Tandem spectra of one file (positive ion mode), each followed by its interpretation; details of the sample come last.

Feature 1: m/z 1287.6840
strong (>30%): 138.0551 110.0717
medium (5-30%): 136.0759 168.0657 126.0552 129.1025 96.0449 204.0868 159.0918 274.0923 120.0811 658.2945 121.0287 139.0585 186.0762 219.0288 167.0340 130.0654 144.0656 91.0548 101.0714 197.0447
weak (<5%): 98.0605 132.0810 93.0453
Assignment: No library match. No formula scored well. By mass alone: 168.0657 C8H10NO3+, 159.0918 C10H11N2+, 144.0656 C6H10NO3+, 138.0551 C7H8NO2+, 136.0759 C8H10NO+, 130.0654 C9H8N+, 129.1025 C6H13N2O+, 126.0552 C6H8NO2+, 120.0811 C8H10N+, 110.0717 C5H8N3+, 101.0714 C4H9N2O+, 96.0449 C5H6NO+, 91.0548 C7H7+. RT = 28.2 min

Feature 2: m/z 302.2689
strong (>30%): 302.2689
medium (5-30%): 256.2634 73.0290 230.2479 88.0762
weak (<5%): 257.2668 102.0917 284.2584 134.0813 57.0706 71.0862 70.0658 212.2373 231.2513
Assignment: C17H36NO3+; most likely C17H35NO3 as [M+H]+. No structure assigned. (p = 0.75). RT = 29.4 min.
Annotated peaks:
- 57.0706 C4H9+
- 70.0658 C4H8N+
- 71.0862 C5H11+
- 73.0290 C3H5O2+
- 88.0762 C4H10NO+
- 102.0917 C5H12NO+
- 134.0813 C5H12NO3+ (loss of C12H24)
- 212.2373 C14H30N+ (loss of C3H6O3)
- 230.2479 C14H32NO+ (loss of C3H4O2)
- 256.2634 C16H34NO+ (loss of CH2O2)
- 284.2584 C17H34NO2+ (loss of H2O)
- 302.2689 C17H36NO3+ (precursor)

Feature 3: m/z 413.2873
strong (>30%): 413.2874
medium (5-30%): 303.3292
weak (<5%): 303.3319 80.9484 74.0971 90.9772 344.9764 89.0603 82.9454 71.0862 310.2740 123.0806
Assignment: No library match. No formula scored well. By mass alone: 123.0806 C8H11O+, 89.0603 C4H9O2+. RT = 29.5 min

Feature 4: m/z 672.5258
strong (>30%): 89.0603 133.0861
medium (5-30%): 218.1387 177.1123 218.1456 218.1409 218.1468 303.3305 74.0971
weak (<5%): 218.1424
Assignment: Tentatively CCCCCCCCCCCCCCOCCOCCOCCOCCOCCOCCOCCOCCOCCOCCO or a related isomer (C34H70O11, [M+NH4]+). Likely class: Organooxygen compounds. (p = 0.52). RT = 30.0 min.
Ranked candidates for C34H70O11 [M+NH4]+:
- CCCCCCCCCCCCCCOCCOCCOCCOCCOCCOCCOCCOCCOCCOCCO 38%
- none of these 62%
Annotated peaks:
- 89.0603 C4H9O2+
- 133.0861 C6H13O3+
- 177.1123 C8H17O4+
- 218.1387 C10H20NO4+

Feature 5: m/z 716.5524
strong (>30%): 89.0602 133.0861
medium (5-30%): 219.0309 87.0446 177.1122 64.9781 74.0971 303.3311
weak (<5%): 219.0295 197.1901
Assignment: Tentatively CCCCCCCCCCCCCCOCCOCCOCCOCCOCCOCCOCCOCCOCCOCCOCCO or a related isomer (C36H74O12, [M+NH4]+). Likely class: Organooxygen compounds. (p = 0.57). RT = 30.0 min.
Ranked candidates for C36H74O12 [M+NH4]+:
- CCCCCCCCCCCCCCOCCOCCOCCOCCOCCOCCOCCOCCOCCOCCOCCO 57%
- none of these 43%
Annotated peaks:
- 87.0446 C4H7O2+
- 89.0602 C4H9O2+
- 133.0861 C6H13O3+
- 177.1122 C8H17O4+
- 197.1901 C13H25O+

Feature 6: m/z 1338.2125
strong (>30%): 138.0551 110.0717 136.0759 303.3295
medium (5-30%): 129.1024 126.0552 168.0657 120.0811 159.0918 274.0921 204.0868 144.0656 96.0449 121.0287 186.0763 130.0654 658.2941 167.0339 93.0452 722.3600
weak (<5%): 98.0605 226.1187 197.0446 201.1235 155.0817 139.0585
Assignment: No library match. No formula scored well. By mass alone: 168.0657 C8H10NO3+, 159.0918 C10H11N2+, 144.0656 C6H10NO3+, 138.0551 C7H8NO2+, 136.0759 C8H10NO+, 130.0654 C9H8N+, 129.1024 C6H13N2O+, 126.0552 C6H8NO2+, 120.0811 C8H10N+, 110.0717 C5H8N3+, 96.0449 C5H6NO+, 93.0452 C5H5N2+. RT = 30.0 min

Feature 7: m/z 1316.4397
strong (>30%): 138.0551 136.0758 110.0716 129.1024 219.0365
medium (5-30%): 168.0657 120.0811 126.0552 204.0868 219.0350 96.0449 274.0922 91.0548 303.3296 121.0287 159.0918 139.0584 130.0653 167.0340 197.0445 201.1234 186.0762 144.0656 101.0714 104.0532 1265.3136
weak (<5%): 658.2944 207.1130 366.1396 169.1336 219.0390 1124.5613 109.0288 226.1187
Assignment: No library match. No formula scored well. By mass alone: 168.0657 C8H10NO3+, 159.0918 C10H11N2+, 144.0656 C6H10NO3+, 138.0551 C7H8NO2+, 136.0758 C8H10NO+, 130.0653 C9H8N+, 129.1024 C6H13N2O+, 126.0552 C6H8NO2+, 120.0811 C8H10N+, 110.0716 C5H8N3+, 101.0714 C4H9N2O+, 96.0449 C5H6NO+, 91.0548 C7H7+. RT = 30.1 min

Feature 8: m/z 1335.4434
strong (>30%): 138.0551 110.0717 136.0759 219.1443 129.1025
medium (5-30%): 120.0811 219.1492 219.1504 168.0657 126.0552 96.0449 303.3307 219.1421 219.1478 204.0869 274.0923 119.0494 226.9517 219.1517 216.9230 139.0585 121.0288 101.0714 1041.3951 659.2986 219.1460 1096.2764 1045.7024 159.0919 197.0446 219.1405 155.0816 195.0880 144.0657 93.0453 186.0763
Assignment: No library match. No formula scored well. By mass alone: 168.0657 C8H10NO3+, 159.0919 C10H11N2+, 155.0816 C7H11N2O2+, 144.0657 C6H10NO3+, 138.0551 C7H8NO2+, 136.0759 C8H10NO+, 129.1025 C6H13N2O+, 126.0552 C6H8NO2+, 120.0811 C8H10N+, 110.0717 C5H8N3+, 101.0714 C4H9N2O+, 96.0449 C5H6NO+, 93.0453 C5H5N2+. RT = 30.5 min

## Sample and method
Sample origin: Vipera
Instrument: Q Exactive HF
Preparation in this study: Venom samples analysed native or reduced with TCEP; top-down LC-MS/MS on Q Exactive HF.
Run details: treatment: native (not reduced); material: venom
Project: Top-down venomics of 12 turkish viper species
